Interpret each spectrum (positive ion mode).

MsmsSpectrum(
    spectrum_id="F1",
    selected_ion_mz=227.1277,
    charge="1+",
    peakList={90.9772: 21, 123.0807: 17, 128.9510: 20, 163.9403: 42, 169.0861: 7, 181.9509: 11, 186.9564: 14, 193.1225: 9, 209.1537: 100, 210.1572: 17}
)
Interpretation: Best ion formula, uncertain: C12H19O4+. Some main peaks are unassigned, so the spectrum may be mixed. RT = 224 s

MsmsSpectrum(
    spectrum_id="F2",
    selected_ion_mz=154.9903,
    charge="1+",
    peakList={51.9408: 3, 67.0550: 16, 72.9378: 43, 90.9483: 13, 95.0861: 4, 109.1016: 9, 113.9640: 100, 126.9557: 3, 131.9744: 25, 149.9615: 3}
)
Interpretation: Reads as inorganic or metal-containing ion. Estimated probability 0.80. RT = 224 s

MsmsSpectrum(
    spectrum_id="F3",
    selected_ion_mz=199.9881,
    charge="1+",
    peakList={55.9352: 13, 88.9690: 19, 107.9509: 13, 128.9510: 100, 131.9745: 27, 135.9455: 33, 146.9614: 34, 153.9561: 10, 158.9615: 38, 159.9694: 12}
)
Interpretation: Reads as inorganic or metal-containing ion. Estimated probability 0.80. RT = 225 s

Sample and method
Source: Homo sapiens
MS platform: Q Exactive
Study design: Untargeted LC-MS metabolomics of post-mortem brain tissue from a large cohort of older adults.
Sample metadata: material: brain tissue
Dataset: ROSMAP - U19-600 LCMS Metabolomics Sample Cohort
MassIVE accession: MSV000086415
